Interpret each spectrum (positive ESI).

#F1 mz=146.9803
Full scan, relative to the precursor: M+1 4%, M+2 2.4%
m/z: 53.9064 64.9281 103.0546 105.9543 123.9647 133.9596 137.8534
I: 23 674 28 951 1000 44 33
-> Likely inorganic or metal-containing ion. RT 11.3 min. Energy setting: 30.

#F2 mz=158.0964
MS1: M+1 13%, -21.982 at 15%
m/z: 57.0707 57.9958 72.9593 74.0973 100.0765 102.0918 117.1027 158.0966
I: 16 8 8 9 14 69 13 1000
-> Ion formula probably C11H12N+. A better scan would help confirm this. RT 12.0 min. Energy setting: 30.

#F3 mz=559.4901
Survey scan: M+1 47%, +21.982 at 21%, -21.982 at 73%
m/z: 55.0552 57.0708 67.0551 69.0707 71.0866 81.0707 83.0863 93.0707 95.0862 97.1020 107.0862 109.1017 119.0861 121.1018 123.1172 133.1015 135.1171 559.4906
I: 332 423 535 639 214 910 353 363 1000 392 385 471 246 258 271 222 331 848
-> Low-mass fragments fit 135.1171 C10H15+, 133.1015 C10H13+, 123.1172 C9H15+, 121.1018 C9H13+, 119.0861 C9H11+, 109.1017 C8H13+, 107.0862 C8H11+, 97.1020 C7H13+, 95.0862 C7H11+, 93.0707 C7H9+, 83.0863 C6H11+, 81.0707 C6H9+, 71.0866 C5H11+, 69.0707 C5H9+, 67.0551 C5H7+, 57.0708 C4H9+. RT 11.4 min. Energy setting: 30.

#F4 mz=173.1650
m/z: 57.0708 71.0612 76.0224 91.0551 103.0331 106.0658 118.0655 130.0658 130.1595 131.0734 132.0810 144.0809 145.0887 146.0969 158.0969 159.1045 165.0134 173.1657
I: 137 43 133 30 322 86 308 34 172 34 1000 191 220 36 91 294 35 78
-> Ion formula probably C9H21N2O+. This spectrum alone may not be enough to confirm it. Much of the strong signal is not assigned to this ion. The spectrum may be mixed. RT 11.4 min. Energy setting: 30.

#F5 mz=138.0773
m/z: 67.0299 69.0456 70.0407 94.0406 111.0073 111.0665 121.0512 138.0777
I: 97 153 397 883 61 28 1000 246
ann: [C3H3N2+ (C2H5N3 lost)] [C3H5N2+ (C2H3N3 lost)] - [C4H4N3+ (CH4N2 lost)] - - [C5H5N4+ (NH3 lost)] [C5H8N5+ (precursor)]
-> Ion C5H8N5+, likely [M+H]+ of C5H7N5; structure open. The spectrum may be mixed. RT 11.5 min. Energy setting: 30.

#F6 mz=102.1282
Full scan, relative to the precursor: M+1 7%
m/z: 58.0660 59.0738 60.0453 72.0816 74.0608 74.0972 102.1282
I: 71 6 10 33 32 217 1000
ann: [C3H8N+ (C3H8 lost)] - - [C4H10N+ (C2H6 lost)] - [C4H12N+ (C2H4 lost)] [C6H16N+ (precursor)]
-> Likely Triethylamine, CCN(CC)CC (C6H15N, [M+H]+). RT 11.7 min. Energy setting: 30.
Chance of each structure for C6H15N [M+H]+: Triethylamine, CCN(CC)CC, p=0.76 | none of these, p=0.24

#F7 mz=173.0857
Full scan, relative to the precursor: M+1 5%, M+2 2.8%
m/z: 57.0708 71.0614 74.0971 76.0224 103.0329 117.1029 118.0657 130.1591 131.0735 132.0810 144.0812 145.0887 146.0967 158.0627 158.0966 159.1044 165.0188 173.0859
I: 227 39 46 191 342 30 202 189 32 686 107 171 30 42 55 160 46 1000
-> Ion formula probably C6H13N4S+. RT 11.4 min. Energy setting: 30.

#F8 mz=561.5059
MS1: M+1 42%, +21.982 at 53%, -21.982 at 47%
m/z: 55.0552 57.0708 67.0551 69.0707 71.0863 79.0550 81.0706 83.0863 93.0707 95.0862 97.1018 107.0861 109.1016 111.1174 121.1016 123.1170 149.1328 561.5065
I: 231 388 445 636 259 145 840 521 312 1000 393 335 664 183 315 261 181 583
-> Low-mass fragments fit 149.1328 C11H17+, 123.1170 C9H15+, 121.1016 C9H13+, 111.1174 C8H15+, 109.1016 C8H13+, 107.0861 C8H11+, 97.1018 C7H13+, 95.0862 C7H11+, 93.0707 C7H9+, 83.0863 C6H11+, 81.0706 C6H9+, 79.0550 C6H7+, 71.0863 C5H11+, 69.0707 C5H9+, 67.0551 C5H7+, 57.0708 C4H9+, 55.0552 C4H7+. Ranked ion formulas (unconfirmed): C37H69OS+ (score 0.42, explains 100%). RT 11.8 min. Energy setting: 30.

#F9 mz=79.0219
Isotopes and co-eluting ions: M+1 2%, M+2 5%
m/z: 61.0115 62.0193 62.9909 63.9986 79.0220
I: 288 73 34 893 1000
ann: [C2H5S+ (H2O lost)] - - - [C2H7OS+ (precursor)]
-> Ion formula probably C2H7OS+. RT 11.9 min. Energy setting: 30.
Chance of each structure for C2H6OS [M+H]+: Dimethyl sulfoxide, C[S+](C)[O-], p=0.41 | 2-Mercaptoethanol, OCCS, p=0.04 | none of these, p=0.55

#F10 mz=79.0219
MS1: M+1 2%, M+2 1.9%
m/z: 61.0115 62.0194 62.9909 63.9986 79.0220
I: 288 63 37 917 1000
ann: [C2H5S+ (H2O lost)] - [CH3OS+ (CH4 lost)] - [C2H7OS+ (precursor)]
-> Ion formula probably C2H7OS+. RT 11.8 min. Energy setting: 30.
Chance of each structure for C2H6OS [M+H]+: Dimethyl sulfoxide, C[S+](C)[O-], p=0.41 | 2-Mercaptoethanol, OCCS, p=0.04 | none of these, p=0.55

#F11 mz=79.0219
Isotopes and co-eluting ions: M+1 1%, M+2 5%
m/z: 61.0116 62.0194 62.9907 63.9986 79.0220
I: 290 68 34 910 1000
ann: [C2H5S+ (H2O lost)] - - - [C2H7OS+ (precursor)]
-> Ion formula probably C2H7OS+. RT 11.6 min. Energy setting: 30.
Chance of each structure for C2H6OS [M+H]+: Dimethyl sulfoxide, C[S+](C)[O-], p=0.41 | 2-Mercaptoethanol, OCCS, p=0.04 | none of these, p=0.55

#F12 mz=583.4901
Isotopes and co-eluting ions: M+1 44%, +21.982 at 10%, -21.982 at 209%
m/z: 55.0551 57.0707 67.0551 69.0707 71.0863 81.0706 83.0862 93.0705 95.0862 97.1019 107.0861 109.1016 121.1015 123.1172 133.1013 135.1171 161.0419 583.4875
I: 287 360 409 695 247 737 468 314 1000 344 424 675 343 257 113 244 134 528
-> Low-mass fragments fit 135.1171 C10H15+, 133.1013 C10H13+, 123.1172 C9H15+, 121.1015 C9H13+, 109.1016 C8H13+, 107.0861 C8H11+, 97.1019 C7H13+, 95.0862 C7H11+, 93.0705 C7H9+, 83.0862 C6H11+, 81.0706 C6H9+, 71.0863 C5H11+, 69.0707 C5H9+, 67.0551 C5H7+, 57.0707 C4H9+, 55.0551 C4H7+. RT 11.5 min. Energy setting: 30.

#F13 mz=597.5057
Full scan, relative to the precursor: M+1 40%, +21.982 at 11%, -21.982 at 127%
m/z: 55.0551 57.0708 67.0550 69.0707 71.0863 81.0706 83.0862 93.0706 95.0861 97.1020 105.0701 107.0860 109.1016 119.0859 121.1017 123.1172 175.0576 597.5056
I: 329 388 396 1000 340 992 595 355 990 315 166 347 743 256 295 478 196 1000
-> Low-mass fragments fit 123.1172 C9H15+, 121.1017 C9H13+, 119.0859 C9H11+, 109.1016 C8H13+, 107.0860 C8H11+, 105.0701 C8H9+, 97.1020 C7H13+, 95.0861 C7H11+, 93.0706 C7H9+, 83.0862 C6H11+, 81.0706 C6H9+, 71.0863 C5H11+, 69.0707 C5H9+, 67.0550 C5H7+, 57.0708 C4H9+, 55.0551 C4H7+. RT 11.6 min. Energy setting: 30.

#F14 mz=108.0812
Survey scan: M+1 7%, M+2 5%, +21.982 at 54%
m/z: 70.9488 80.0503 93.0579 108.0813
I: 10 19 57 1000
ann: - [C5H6N+ (C2H4 lost)] [C6H7N+•] [C7H10N+ (precursor)]
-> Ion formula probably C7H10N+. RT 11.4 min. Energy setting: 30.
Chance of each structure for C7H9N [M+H]+: 3-ethylpyridine, CCc1cccnc1, p=0.11 | 4-Methylaniline, Cc1ccc(N)cc1, p=0.08 | N-Methylaniline, CNc1ccccc1, p=0.04 | 2-ethylpyridine, CCc1ccccn1, p=0.04 | none of these, p=0.73

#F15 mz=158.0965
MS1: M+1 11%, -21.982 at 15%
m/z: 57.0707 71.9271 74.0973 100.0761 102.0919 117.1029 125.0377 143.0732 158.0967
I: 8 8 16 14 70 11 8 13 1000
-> Ion formula probably C11H12N+. A better scan would help confirm this. RT 11.3 min. Energy setting: 30.

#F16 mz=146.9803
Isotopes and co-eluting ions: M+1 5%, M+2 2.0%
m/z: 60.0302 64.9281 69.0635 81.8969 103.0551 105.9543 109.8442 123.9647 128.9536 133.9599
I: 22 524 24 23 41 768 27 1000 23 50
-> Likely inorganic or metal-containing ion. RT 11.7 min. Energy setting: 30.

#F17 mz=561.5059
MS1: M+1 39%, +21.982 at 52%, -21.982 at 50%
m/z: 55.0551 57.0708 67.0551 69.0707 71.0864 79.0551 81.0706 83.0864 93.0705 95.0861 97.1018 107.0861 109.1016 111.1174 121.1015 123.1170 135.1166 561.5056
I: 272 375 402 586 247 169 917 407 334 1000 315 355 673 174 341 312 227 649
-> Ranked ion formulas (unconfirmed): C37H69OS+ (score 0.51, explains 96%). Assuming C37H69OS+: fragment formulas: 135.1166 C10H15+, 123.1170 C9H15+, 121.1015 C9H13+, 111.1174 C8H15+, 109.1016 C8H13+, 107.0861 C8H11+, 97.1018 C7H13+, 95.0861 C7H11+, 93.0705 C7H9+, 83.0864 C6H11+, 81.0706 C6H9+, 79.0551 C6H7+, 71.0864 C5H11+, 69.0707 C5H9+, 67.0551 C5H7+, 57.0708 C4H9+, 55.0551 C4H7+. RT 11.3 min. Energy setting: 30.

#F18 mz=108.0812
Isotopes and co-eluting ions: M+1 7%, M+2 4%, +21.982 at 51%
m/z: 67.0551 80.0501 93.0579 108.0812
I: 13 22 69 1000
ann: [C5H7+ (C2H3N lost)] [C5H6N+ (C2H4 lost)] [C6H7N+•] [C7H10N+ (precursor)]
-> Ion C7H10N+, likely [M+H]+ of C7H9N; structure open. RT 11.9 min. Energy setting: 30.
Chance of each structure for C7H9N [M+H]+: 3-ethylpyridine, CCc1cccnc1, p=0.37 | N-Methylaniline, CNc1ccccc1, p=0.06 | 4-Methylaniline, Cc1ccc(N)cc1, p=0.05 | none of these, p=0.52

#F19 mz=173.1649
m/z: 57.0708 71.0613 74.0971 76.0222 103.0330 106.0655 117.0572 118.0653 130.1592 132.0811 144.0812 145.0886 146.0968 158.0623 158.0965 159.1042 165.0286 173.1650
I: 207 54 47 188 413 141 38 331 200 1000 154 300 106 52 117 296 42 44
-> Ion formula probably C9H21N2O+. This spectrum alone may not be enough to confirm it. Much of the strong signal is not assigned to this ion. The spectrum may be mixed. RT 11.8 min. Energy setting: 30.

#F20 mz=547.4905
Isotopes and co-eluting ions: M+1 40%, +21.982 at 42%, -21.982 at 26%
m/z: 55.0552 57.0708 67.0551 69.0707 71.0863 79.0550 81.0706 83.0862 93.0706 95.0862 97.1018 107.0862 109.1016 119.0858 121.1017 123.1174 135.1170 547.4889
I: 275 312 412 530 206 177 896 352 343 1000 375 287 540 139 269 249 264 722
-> Low-mass fragments fit 135.1170 C10H15+, 123.1174 C9H15+, 121.1017 C9H13+, 119.0858 C9H11+, 109.1016 C8H13+, 107.0862 C8H11+, 97.1018 C7H13+, 95.0862 C7H11+, 93.0706 C7H9+, 83.0862 C6H11+, 81.0706 C6H9+, 79.0550 C6H7+, 71.0863 C5H11+, 69.0707 C5H9+, 67.0551 C5H7+, 57.0708 C4H9+, 55.0552 C4H7+. Ranked ion formulas (unconfirmed): C36H67OS+ (score 0.42, explains 100%). RT 11.3 min. Energy setting: 30.

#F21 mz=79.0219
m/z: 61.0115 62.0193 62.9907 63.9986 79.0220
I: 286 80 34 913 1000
ann: [C2H5S+ (H2O lost)] - - - [C2H7OS+ (precursor)]
-> Ion formula probably C2H7OS+. RT 11.5 min. Energy setting: 30.
Chance of each structure for C2H6OS [M+H]+: Dimethyl sulfoxide, C[S+](C)[O-], p=0.41 | 2-Mercaptoethanol, OCCS, p=0.04 | none of these, p=0.55

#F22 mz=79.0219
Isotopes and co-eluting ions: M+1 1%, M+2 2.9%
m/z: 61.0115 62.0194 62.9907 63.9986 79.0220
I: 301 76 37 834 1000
ann: [C2H5S+ (H2O lost)] - [CH3OS+ (CH4 lost)] - [C2H7OS+ (precursor)]
-> Ion formula probably C2H7OS+. RT 11.4 min. Energy setting: 30.
Chance of each structure for C2H6OS [M+H]+: Dimethyl sulfoxide, C[S+](C)[O-], p=0.41 | 2-Mercaptoethanol, OCCS, p=0.04 | none of these, p=0.55

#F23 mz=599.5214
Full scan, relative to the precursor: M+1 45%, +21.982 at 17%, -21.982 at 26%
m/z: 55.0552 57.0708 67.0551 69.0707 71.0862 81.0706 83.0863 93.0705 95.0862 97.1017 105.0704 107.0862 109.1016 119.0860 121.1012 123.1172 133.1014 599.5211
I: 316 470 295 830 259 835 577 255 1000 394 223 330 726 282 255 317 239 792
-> Low-mass fragments fit 133.1014 C10H13+, 123.1172 C9H15+, 121.1012 C9H13+, 119.0860 C9H11+, 109.1016 C8H13+, 107.0862 C8H11+, 105.0704 C8H9+, 97.1017 C7H13+, 95.0862 C7H11+, 93.0705 C7H9+, 83.0863 C6H11+, 81.0706 C6H9+, 71.0862 C5H11+, 69.0707 C5H9+, 67.0551 C5H7+, 57.0708 C4H9+. Ranked ion formulas (unconfirmed): C43H67O+ (score 0.09, explains 95%). RT 11.6 min. Energy setting: 30.

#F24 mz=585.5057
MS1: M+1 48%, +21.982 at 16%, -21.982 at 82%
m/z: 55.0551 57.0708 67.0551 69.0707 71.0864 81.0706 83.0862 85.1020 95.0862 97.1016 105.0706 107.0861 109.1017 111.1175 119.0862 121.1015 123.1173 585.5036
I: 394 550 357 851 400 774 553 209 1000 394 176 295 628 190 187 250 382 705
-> Low-mass fragments fit 123.1173 C9H15+, 121.1015 C9H13+, 119.0862 C9H11+, 111.1175 C8H15+, 109.1017 C8H13+, 107.0861 C8H11+, 105.0706 C8H9+, 97.1016 C7H13+, 95.0862 C7H11+, 85.1020 C6H13+, 83.0862 C6H11+, 81.0706 C6H9+, 71.0864 C5H11+, 69.0707 C5H9+, 67.0551 C5H7+, 57.0708 C4H9+, 55.0551 C4H7+. RT 11.4 min. Energy setting: 30.

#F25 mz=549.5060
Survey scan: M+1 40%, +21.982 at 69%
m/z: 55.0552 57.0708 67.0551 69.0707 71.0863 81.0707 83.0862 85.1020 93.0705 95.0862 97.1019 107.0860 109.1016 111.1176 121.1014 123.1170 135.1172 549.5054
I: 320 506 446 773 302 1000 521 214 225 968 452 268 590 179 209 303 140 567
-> Low-mass fragments fit 135.1172 C10H15+, 123.1170 C9H15+, 121.1014 C9H13+, 111.1176 C8H15+, 109.1016 C8H13+, 107.0860 C8H11+, 97.1019 C7H13+, 95.0862 C7H11+, 93.0705 C7H9+, 85.1020 C6H13+, 83.0862 C6H11+, 81.0707 C6H9+, 71.0863 C5H11+, 69.0707 C5H9+, 67.0551 C5H7+, 57.0708 C4H9+, 55.0552 C4H7+. Ranked ion formulas (unconfirmed): C36H69OS+ (score 0.42, explains 100%). RT 11.4 min. Energy setting: 30.

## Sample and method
Species: Homo sapiens
Mass spectrometer: Thermo Q Exactive Orbitrap
Sample: method: positive mode, reversed phase; material: cultured cells; time: 24 h; strain: 5637 bladder cancer cell line; sample source: 5637 cells; chromatography: Reversed phase; Acquity UPLC HSS T3 (150 x 2.1mm,1.8um)
Dataset: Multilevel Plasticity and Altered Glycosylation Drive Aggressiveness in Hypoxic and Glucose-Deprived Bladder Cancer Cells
